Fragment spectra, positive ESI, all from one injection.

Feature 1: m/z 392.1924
- 70.0655  100%
- 79.0545  20% <C6H7+>
- 81.0702  50% <C6H9+>
- 84.0810  27%
- 86.0966  75%
- 93.0701  50% <C7H9+>
- 95.0493  33% <C6H7O+>
- 95.0857  54% <C7H11+>
- 97.0650  21% <C6H9O+>
- 105.0702  24% <C8H9+>
- 107.0858  34% <C8H11+>
- 109.0652  48% <C7H9O+>
- 109.1016  31% <C8H13+>
- 112.0760  61%
- 119.0860  24% <C9H11+>
- 120.0812  40%
- 121.0652  35% <C8H9O+>
- 121.1016  42% <C9H13+>
- 123.1173  20% <C9H15+>
- 133.1018  26% <C10H13+>
- 135.0810  20% <C9H11O+>
- 147.1174  29% <C11H15+>
- 149.0237  20% <C8H5O3+>
- 193.1235  24% <C12H17O2+>
- 217.1227  55% <C14H17O2+>
- 235.1333  64% <C14H19O3+>
- 253.1439  46% <C14H21O4+>
- 262.1807  37% <C16H24NO2+>
Call: Composition C17H30NO9+; not identified further. A better scan would help confirm this. (p = 0.96). Elutes at 3.0 min.

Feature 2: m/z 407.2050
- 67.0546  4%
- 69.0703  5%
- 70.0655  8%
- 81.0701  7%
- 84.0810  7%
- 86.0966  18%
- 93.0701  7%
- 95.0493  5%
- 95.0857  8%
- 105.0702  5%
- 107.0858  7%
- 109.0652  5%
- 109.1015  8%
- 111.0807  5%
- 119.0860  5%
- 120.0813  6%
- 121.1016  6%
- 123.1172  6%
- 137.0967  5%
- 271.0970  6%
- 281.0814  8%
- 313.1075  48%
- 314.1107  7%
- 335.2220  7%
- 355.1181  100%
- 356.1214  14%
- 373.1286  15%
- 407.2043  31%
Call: By mass alone: 123.1172 C9H15+, 121.1016 C9H13+, 120.0813 C8H10N+, 109.1015 C8H13+, 107.0858 C8H11+, 105.0702 C8H9+, 95.0857 C7H11+, 95.0493 C6H7O+, 93.0701 C7H9+, 86.0966 C5H12N+, 84.0810 C5H10N+, 81.0701 C6H9+, 70.0655 C4H8N+, 69.0703 C5H9+. Elutes at 3.0 min.

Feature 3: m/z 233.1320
- 57.0704  32% <C4H9+>
- 67.0546  7% <C5H7+>
- 72.0447  8% <C3H6NO+>
- 81.0702  8% <C6H9+>
- 85.0650  23% <C5H9O+>
- 86.0966  10% <C5H12N+>
- 91.0544  6% <C7H7+>
- 93.0701  8% <C7H9+>
- 95.0857  10% <C7H11+>
- 102.0375  11% <C4H8NS+>
- 105.0702  8% <C8H9+>
- 107.0859  6% <C8H11+>
- 109.1016  9% <C8H13+>
- 114.0917  10% <C6H12NO+>
- 119.0860  8% <C9H11+>
- 131.0643  10% <C5H11N2S+>
- 132.0484  16% <C5H10NOS+>
- 133.1018  6% <C10H13+>
- 145.1017  8%
- 147.1171  6%
- 149.0748  47% <C5H13N2OS+ (loss of C5H8O)>
- 156.1022  100% <C8H14NO2+ (loss of C2H7NS)>
- 157.1061  7%
- 173.1178  11%
- 173.1331  6%
- 176.1076  6%
- 216.1384  11%
- 233.1321  16% <C10H21N2O2S+ precursor>
Call: Likely formula C10H20N2O2S ([M+H]+, ion C10H21N2O2S+). Likely class: Carboxylic acids and derivatives. A better scan would help confirm this. (p = 0.93). Elutes at 3.2 min.
Structure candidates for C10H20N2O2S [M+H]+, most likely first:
CCC(C)C(=O)NCCC(=O)NCCS (in silico) (0.14)
other (0.86)

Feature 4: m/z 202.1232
- 69.0703  1%
- 81.0701  1% <C6H9+>
- 84.0446  1% <C4H6NO+>
- 84.9599  2%
- 86.0966  7% <C5H12N+>
- 93.0700  1%
- 95.0858  1%
- 105.0702  1% <C8H9+ (loss of C5H7NO)>
- 107.0858  2% <C8H11+ (loss of C5H5NO)>
- 109.1015  1% <C8H13+ (loss of C5H3NO)>
- 114.0553  1%
- 119.0859  1% <C9H11+ (loss of C4H5NO)>
- 121.1015  1% <C9H13+ (loss of C4H3NO)>
- 126.0554  2%
- 132.1025  2%
- 138.0556  2%
- 139.9828  7%
- 143.0861  1% <C11H11+ (loss of C2H5NO)>
- 145.1018  1%
- 147.1174  1% <C11H15+ (loss of C2HNO)>
- 157.1013  1%
- 159.1169  1% <C12H15+ (loss of HNCO)>
- 162.0076  1%
- 162.0551  4%
- 174.0919  25% <C11H12NO+ (loss of C2H4)>
- 175.0950  3%
- 178.9913  1%
- 202.1236  100% <C13H16NO+ precursor>
Call: Likely formula C13H15NO ([M+H]+, ion C13H16NO+). (p = 0.76). Elutes at 3.4 min.

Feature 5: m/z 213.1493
- 55.0548  15% <C4H7+>
- 67.0547  69% <C5H7+>
- 69.0703  22% <C5H9+>
- 79.0545  24% <C6H7+>
- 81.0702  94% <C6H9+>
- 83.0858  29% <C6H11+>
- 84.9600  13%
- 88.0759  13%
- 91.0543  18% <C7H7+>
- 93.0701  66% <C7H9+>
- 95.0857  36% <C7H11+>
- 97.0650  16% <C6H9O+>
- 107.0858  38% <C8H11+>
- 109.1016  19% <C8H13+>
- 111.0808  12% <C7H11O+>
- 117.0704  13% <C9H9+ (loss of C3H12O3)>
- 121.1017  22% <C9H13+ (loss of C3H8O3)>
- 131.0861  12% <C10H11+ (loss of C2H10O3)>
- 131.9304  55%
- 133.1018  27% <C10H13+ (loss of C2H8O3)>
- 135.1174  40% <C10H15+ (loss of C2H6O3)>
- 141.0011  14%
- 149.1329  50% <C11H17+ (loss of CH2O2 + H2O)>
- 149.9408  100%
- 159.1172  29% <C12H15+ (loss of 3 H2O)>
- 172.9570  26%
- 177.1280  10% <C12H17O+ (loss of 2 H2O)>
- 195.1392  11% <C12H19O2+ (loss of H2O)>
Call: Composition C12H21O3+; not identified further. (p = 1.00). Elutes at 3.8 min.

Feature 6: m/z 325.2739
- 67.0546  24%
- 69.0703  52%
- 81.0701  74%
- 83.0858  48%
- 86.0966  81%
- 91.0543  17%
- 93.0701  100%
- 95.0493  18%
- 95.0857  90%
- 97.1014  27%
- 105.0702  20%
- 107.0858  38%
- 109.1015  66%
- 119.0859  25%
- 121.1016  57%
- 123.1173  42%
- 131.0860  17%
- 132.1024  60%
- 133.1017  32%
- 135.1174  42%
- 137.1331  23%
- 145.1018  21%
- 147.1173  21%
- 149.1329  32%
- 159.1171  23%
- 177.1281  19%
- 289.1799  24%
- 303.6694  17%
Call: By mass alone: 149.1329 C11H17+, 137.1331 C10H17+, 135.1174 C10H15+, 123.1173 C9H15+, 121.1016 C9H13+, 119.0859 C9H11+, 109.1015 C8H13+, 107.0858 C8H11+, 105.0702 C8H9+, 97.1014 C7H13+, 95.0857 C7H11+, 95.0493 C6H7O+, 93.0701 C7H9+, 91.0543 C7H7+, 86.0966 C5H12N+, 83.0858 C6H11+, 81.0701 C6H9+, 69.0703 C5H9+, 67.0546 C5H7+. Elutes at 3.9 min.

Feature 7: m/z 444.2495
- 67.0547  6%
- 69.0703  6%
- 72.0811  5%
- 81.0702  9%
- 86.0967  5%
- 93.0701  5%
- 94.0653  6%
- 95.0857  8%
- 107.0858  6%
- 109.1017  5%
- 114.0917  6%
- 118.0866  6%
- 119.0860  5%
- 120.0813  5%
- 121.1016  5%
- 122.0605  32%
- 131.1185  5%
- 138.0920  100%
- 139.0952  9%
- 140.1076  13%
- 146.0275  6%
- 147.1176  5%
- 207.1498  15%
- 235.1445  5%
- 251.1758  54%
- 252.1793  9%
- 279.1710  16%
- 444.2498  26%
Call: Ranked ion formulas (unconfirmed): C24H34N3O5+, score 0.57. The first would be C24H33N3O5 as [M+H]+. Under C24H34N3O5+: fragment formulas: 279.1710 C15H23N2O3+, 251.1758 C14H23N2O2+, 235.1445 C13H19N2O2+, 207.1498 C12H19N2O+, 147.1176 C11H15+, 140.1076 C8H14NO+, 138.0920 C8H12NO+, 131.1185 C6H15N2O+, 122.0605 C7H8NO+, 121.1016 C9H13+, 120.0813 C8H10N+, 119.0860 C9H11+, 118.0866 C5H12NO2+, 114.0917 C6H12NO+, 109.1017 C8H13+, 107.0858 C8H11+, 95.0857 C7H11+, 94.0653 C6H8N+, 93.0701 C7H9+, 86.0967 C5H12N+, 81.0702 C6H9+, 72.0811 C4H10N+, 69.0703 C5H9+, 67.0547 C5H7+. Elutes at 4.0 min.

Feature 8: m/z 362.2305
- 57.0704  9% <C4H9+>
- 67.0547  12% <C5H7+>
- 69.0703  14% <C5H9+>
- 71.0495  8% <C4H7O+>
- 72.0811  15% <C4H10N+>
- 79.0546  10% <C6H7+>
- 81.0702  23% <C6H9+>
- 91.0544  8% <C7H7+>
- 93.0701  18% <C7H9+>
- 95.0857  23% <C7H11+>
- 99.0806  11% <C6H11O+>
- 105.0703  8% <C8H9+>
- 107.0858  16% <C8H11+>
- 109.1016  14% <C8H13+>
- 119.0859  10% <C9H11+>
- 121.1016  23% <C9H13+>
- 125.0966  8% <C8H13O+>
- 131.0861  8% <C10H11+>
- 133.1017  10% <C10H13+>
- 135.1174  18% <C10H15+>
- 145.1017  8% <C11H13+>
- 147.1174  9% <C11H15+>
- 159.1171  7% <C12H15+>
- 267.1753  7% <C19H23O+ (loss of H10NNaO3)>
- 277.2170  14% <C18H29O2+ (loss of CH4NNaO2)>
- 295.2270  11% <C18H31O3+ (loss of CH2NNaO)>
- 346.2750  9%
- 362.2308  100% <C19H33NNaO4+ precursor>
Call: Likely formula C19H33NO4 ([M+Na]+, ion C19H33NNaO4+). This ion alone may not settle the call. (p = 0.84). Elutes at 4.1 min.

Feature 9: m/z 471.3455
- 81.0701  65% <C6H9+>
- 93.0700  56% <C7H9+>
- 95.0857  100% <C7H11+>
- 105.0702  31% <C8H9+>
- 107.0858  67% <C8H11+>
- 109.1015  58% <C8H13+>
- 119.0860  56% <C9H11+>
- 121.1016  53% <C9H13+>
- 123.1172  40% <C9H15+>
- 133.1017  47% <C10H13+>
- 135.1173  40% <C10H15+>
- 145.1016  52% <C11H13+>
- 147.1173  54% <C11H15+>
- 149.1329  28% <C11H17+>
- 159.1170  54% <C12H15+>
- 161.1327  39% <C12H17+>
- 165.0914  36% <C10H13O2+>
- 171.1172  27% <C13H15+>
- 173.1330  42% <C13H17+>
- 175.1487  39% <C13H19+>
- 187.1489  40% <C14H19+>
- 189.1644  33% <C14H21+>
- 201.1645  34% <C15H21+>
- 228.0481  30%
- 229.0515  35%
- 237.1125  34% <C13H17O4+>
- 249.1125  38%
- 328.1201  54%
Call: Best ion formula, uncertain: C28H48NaO4+. (p = 0.66). Elutes at 4.5 min.

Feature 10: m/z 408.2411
- 67.0546  77% <C5H7+>
- 69.0703  41% <C5H9+>
- 72.0811  25%
- 79.0545  33% <C6H7+>
- 81.0701  100% <C6H9+>
- 83.0857  28% <C6H11+>
- 93.0701  52% <C7H9+>
- 95.0857  93% <C7H11+>
- 105.0701  26% <C8H9+>
- 107.0858  52% <C8H11+>
- 109.1015  84% <C8H13+>
- 114.0917  94%
- 119.0860  48% <C9H11+>
- 121.1016  56% <C9H13+>
- 123.1172  29% <C9H15+>
- 131.1184  60%
- 133.1017  36% <C10H13+>
- 135.1173  43% <C10H15+>
- 147.1173  40% <C11H15+>
- 149.1328  31% <C11H17+>
- 159.1170  23% <C12H15+>
- 161.1327  43% <C12H17+>
- 173.1177  34% <C9H17O3+>
- 277.2165  67% <C18H29O2+>
- 327.2686  30%
- 355.2637  59%
- 359.1890  73% <C18H31O5S+ (loss of CH7NO)>
- 373.2740  53%
Call: Best ion formula, uncertain: C19H38NO6S+. (p = 0.79). Elutes at 4.5 min.

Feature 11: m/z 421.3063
- 67.0546  22% <C5H7+>
- 72.0812  13% <C4H10N+>
- 81.0701  33% <C6H9+>
- 93.0700  13% <C7H9+>
- 95.0856  28% <C7H11+>
- 105.0702  12% <C8H9+>
- 107.0858  19% <C8H11+>
- 109.1015  22% <C8H13+>
- 114.0917  49% <C6H12NO+>
- 119.0859  17% <C9H11+>
- 121.1016  14% <C9H13+>
- 131.1184  30% <C6H15N2O+>
- 133.1017  16% <C10H13+>
- 135.1173  12% <C10H15+>
- 147.0809  21% <C10H11O+>
- 147.1173  14% <C11H15+>
- 151.0757  16% <C9H11O2+>
- 159.1171  14% <C12H15+>
- 163.0756  16% <C10H11O2+>
- 175.0759  25% <C11H11O2+>
- 175.1123  13% <C12H15O+>
- 189.1280  12% <C13H17O+>
- 245.1905  16% <C17H25O+>
- 255.1747  12%
- 273.1853  19% <C18H25O2+>
- 344.2585  16% <C22H34NO2+ (loss of C2H7NO2)>
- 403.2961  100% <C24H39N2O3+ (loss of H2O)>
- 404.2994  34%
Call: Best ion formula, uncertain: C24H41N2O4+. (p = 0.59). Elutes at 4.6 min.

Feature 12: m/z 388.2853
- 62.0605  100% <C2H8NO+>
- 67.0546  21% <C5H7+>
- 72.0811  20% <C4H10N+>
- 79.0545  25% <C6H7+>
- 81.0701  31% <C6H9+>
- 91.0543  33% <C7H7+>
- 93.0701  29% <C7H9+>
- 95.0857  26% <C7H11+>
- 105.0702  26% <C8H9+>
- 107.0858  19% <C8H11+>
- 109.1015  15% <C8H13+>
- 114.0917  79% <C6H12NO+>
- 117.0702  16% <C9H9+>
- 119.0859  29% <C9H11+>
- 121.1016  19% <C9H13+>
- 131.0861  26% <C10H11+>
- 131.1184  63%
- 133.1017  23% <C10H13+>
- 145.1017  32% <C11H13+>
- 147.1173  48% <C11H15+>
- 157.1015  18% <C12H13+>
- 159.1171  17% <C12H15+>
- 171.1171  16% <C13H15+>
- 175.1486  15% <C13H19+>
- 259.2060  15% <C18H27O+>
- 325.2531  56% <C23H33O+ (loss of CH5NO2)>
- 353.2483  16% <C24H33O2+ (loss of H2O + NH3)>
- 371.2587  34% <C24H35O3+ (loss of NH3)>
Call: A weak lead: FA 22:5 amide of glycine, C24H37NO3, [M+H]+. (p = 0.51). Elutes at 4.8 min.

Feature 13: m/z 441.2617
- 55.0548  2%
- 57.0340  6% <C3H5O+>
- 57.0704  5% <C4H9+>
- 69.0703  7% <C5H9+>
- 71.0859  3%
- 81.0701  4%
- 83.0857  7% <C6H11+>
- 93.0700  2%
- 95.0857  6% <C7H11+>
- 97.1014  7% <C7H13+>
- 98.9843  45% <H4O4P+>
- 107.0857  3%
- 109.1015  4%
- 111.1171  3%
- 119.0860  2%
- 121.1016  3%
- 133.1017  2%
- 135.1174  2%
- 145.1017  2%
- 147.1173  2%
- 155.0107  100% <C3H8O5P+>
- 156.0141  4%
- 159.1170  2%
- 173.0215  13% <C3H10O6P+>
- 187.1487  2%
- 189.1644  2%
- 201.1646  3%
- 229.0475  11% <C6H14O7P+>
Call: A weak lead: LPG O-14:1, C20H41O8P, [M+H]+. (p = 0.63). Elutes at 5.1 min.

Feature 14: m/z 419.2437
- 55.0548  10% <C4H7+>
- 57.0341  10% <C3H5O+>
- 57.0704  14% <C4H9+>
- 67.0546  20% <C5H7+>
- 69.0703  26% <C5H9+>
- 71.0859  12% <C5H11+>
- 75.0444  11% <C3H7O2+>
- 81.0701  51% <C6H9+>
- 83.0858  32% <C6H11+>
- 93.0701  15% <C7H9+>
- 95.0857  65% <C7H11+>
- 97.1014  39% <C7H13+>
- 105.0702  11% <C8H9+>
- 107.0858  18% <C8H11+>
- 109.1015  36% <C8H13+>
- 111.1172  17% <C8H15+>
- 119.0860  12% <C9H11+>
- 121.0652  67% <C8H9O+>
- 121.1016  13% <C9H13+>
- 123.1172  26% <C9H15+>
- 135.1174  11% <C10H15+>
- 138.0920  11%
- 147.1174  9% <C11H15+>
- 151.1122  10% <C10H15O+>
- 165.0914  10% <C10H13O2+>
- 182.0820  21%
- 197.0817  100% <C10H13O4+>
- 198.0849  12%
Call: Best ion formula, uncertain: C24H35O6+. (p = 0.56). Elutes at 5.3 min.

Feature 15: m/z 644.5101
- 57.0704  33% <C4H9+>
- 59.0497  19% <C3H7O+>
- 67.0547  36% <C5H7+>
- 69.0703  17% <C5H9+>
- 71.0859  31% <C5H11+>
- 81.0701  54% <C6H9+>
- 83.0857  16% <C6H11+>
- 85.1014  27% <C6H13+>
- 87.0442  25% <C4H7O2+>
- 89.0599  78%
- 93.0701  34% <C7H9+>
- 95.0857  50% <C7H11+>
- 97.1013  19% <C7H13+>
- 103.0392  100% <C4H7O3+>
- 107.0858  31% <C8H11+>
- 109.1015  35% <C8H13+>
- 119.0860  16% <C9H11+>
- 121.1016  44% <C9H13+>
- 133.0865  33%
- 133.1017  17% <C10H13+>
- 135.1174  51% <C10H15+>
- 145.1018  15% <C11H13+>
- 147.1173  16% <C11H15+>
- 149.1329  15% <C11H17+>
- 259.2061  17% <C18H27O+>
- 277.2168  51% <C18H29O2+>
- 279.2322  22% <C18H31O2+>
- 295.2272  27% <C18H31O3+>
Call: Likely formula C36H66O8 ([M+NH4]+, ion C36H70NO8+). Likely class: Fatty Acyls. (p = 0.90). Elutes at 5.3 min.

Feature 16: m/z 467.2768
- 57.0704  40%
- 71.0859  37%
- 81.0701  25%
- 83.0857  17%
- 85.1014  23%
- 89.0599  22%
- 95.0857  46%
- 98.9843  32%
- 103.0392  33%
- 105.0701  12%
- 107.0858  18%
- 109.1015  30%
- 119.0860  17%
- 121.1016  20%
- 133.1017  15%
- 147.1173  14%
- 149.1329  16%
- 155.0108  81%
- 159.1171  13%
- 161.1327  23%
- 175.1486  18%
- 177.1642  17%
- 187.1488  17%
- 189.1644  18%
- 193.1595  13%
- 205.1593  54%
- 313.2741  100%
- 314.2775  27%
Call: Ranked ion formulas (unconfirmed): C22H44O8P+, score 0.51. The first would be C22H43O8P as [M+H]+. Under C22H44O8P+: main product ions: 313.2741 C19H37O3+, 205.1593 C14H21O+, 193.1595 C13H21O+, 189.1644 C14H21+, 187.1488 C14H19+, 177.1642 C13H21+, 175.1486 C13H19+, 161.1327 C12H17+, 159.1171 C12H15+, 155.0108 C3H8O5P+, 149.1329 C11H17+, 147.1173 C11H15+, 133.1017 C10H13+, 121.1016 C9H13+, 119.0860 C9H11+, 109.1015 C8H13+, 107.0858 C8H11+, 105.0701 C8H9+, 103.0392 C4H7O3+, 98.9843 H4O4P+, 95.0857 C7H11+, 89.0599 C4H9O2+, 85.1014 C6H13+, 83.0857 C6H11+, 81.0701 C6H9+, 71.0859 C5H11+, 57.0704 C4H9+. Elutes at 5.3 min.

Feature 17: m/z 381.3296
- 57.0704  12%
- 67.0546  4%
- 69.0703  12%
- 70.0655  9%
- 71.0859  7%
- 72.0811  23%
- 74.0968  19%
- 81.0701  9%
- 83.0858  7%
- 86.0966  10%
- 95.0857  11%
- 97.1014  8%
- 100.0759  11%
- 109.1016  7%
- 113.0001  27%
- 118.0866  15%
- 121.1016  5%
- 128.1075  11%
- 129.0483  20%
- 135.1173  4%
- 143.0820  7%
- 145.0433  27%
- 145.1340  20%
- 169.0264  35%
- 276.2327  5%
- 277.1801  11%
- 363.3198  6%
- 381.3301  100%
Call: Losses from the precursor: H2O to 363.3198. By mass alone: 145.1340 C7H17N2O+, 143.0820 C6H11N2O2+, 135.1173 C10H15+, 128.1075 C7H14NO+, 121.1016 C9H13+, 118.0866 C5H12NO2+, 109.1016 C8H13+, 100.0759 C5H10NO+, 97.1014 C7H13+, 95.0857 C7H11+, 86.0966 C5H12N+, 83.0858 C6H11+, 81.0701 C6H9+, 74.0968 C4H12N+, 72.0811 C4H10N+, 71.0859 C5H11+, 70.0655 C4H8N+, 69.0703 C5H9+, 67.0546 C5H7+, 57.0704 C4H9+. Elutes at 5.6 min.

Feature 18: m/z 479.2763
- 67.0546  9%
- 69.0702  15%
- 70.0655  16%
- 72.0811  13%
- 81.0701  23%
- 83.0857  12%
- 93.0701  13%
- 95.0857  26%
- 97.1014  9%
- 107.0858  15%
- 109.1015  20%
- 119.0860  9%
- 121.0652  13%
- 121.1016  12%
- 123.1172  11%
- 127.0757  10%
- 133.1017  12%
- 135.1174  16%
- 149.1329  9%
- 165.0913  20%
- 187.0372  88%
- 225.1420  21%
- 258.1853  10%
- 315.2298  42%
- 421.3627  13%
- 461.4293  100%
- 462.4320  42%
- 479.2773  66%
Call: By mass alone: 149.1329 C11H17+, 135.1174 C10H15+, 133.1017 C10H13+, 127.0757 C7H11O2+, 123.1172 C9H15+, 121.1016 C9H13+, 121.0652 C8H9O+, 119.0860 C9H11+, 109.1015 C8H13+, 107.0858 C8H11+, 97.1014 C7H13+, 95.0857 C7H11+, 93.0701 C7H9+, 83.0857 C6H11+, 81.0701 C6H9+, 72.0811 C4H10N+, 70.0655 C4H8N+, 69.0702 C5H9+, 67.0546 C5H7+. Elutes at 5.6 min.

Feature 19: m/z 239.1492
- 55.0548  1%
- 57.0703  1%
- 67.0546  1%
- 69.0702  4% <C5H9+>
- 73.0287  19% <C3H5O2+>
- 81.0701  3%
- 83.0857  3%
- 87.0442  1%
- 89.0598  100% <C4H9O2+ from *CCOCCO>
- 90.0631  5%
- 91.0543  5% <C7H7+>
- 93.0702  2%
- 95.0856  5% <C7H11+>
- 99.0442  2%
- 107.0706  5% <C4H11O3+ from *OCCOCCO>
- 109.0649  1%
- 109.1015  4%
- 119.0859  1%
- 123.1172  2%
- 130.0868  5%
- 133.0864  43% <C6H13O3+ from *CCOCCOCCO>
- 134.0899  2%
- 151.0968  4% <C6H15O4+ from *OCCOCCOCCO>
- 177.1126  4%
- 195.1237  16% <C8H19O5+ (loss of C2H4O)>
- 198.1860  3%
- 223.1179  1%
- 239.1487  7% <C10H23O6+ precursor>
Call: [M+H]+ of C10H22O6, probably pentaethylene glycol, OCCOCCOCCOCCOCCO. Likely class: Organooxygen compounds. (p = 0.86). Elutes at 5.7 min.
Structure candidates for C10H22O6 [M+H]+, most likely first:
pentaethylene glycol, OCCOCCOCCOCCOCCO (0.86)
other (0.14)

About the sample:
Organism or sample type: Mus musculus
Instrument: Q Exactive
Study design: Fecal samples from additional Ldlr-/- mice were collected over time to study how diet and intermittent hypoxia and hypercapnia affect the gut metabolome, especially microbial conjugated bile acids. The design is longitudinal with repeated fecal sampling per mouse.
Material: feces
Project: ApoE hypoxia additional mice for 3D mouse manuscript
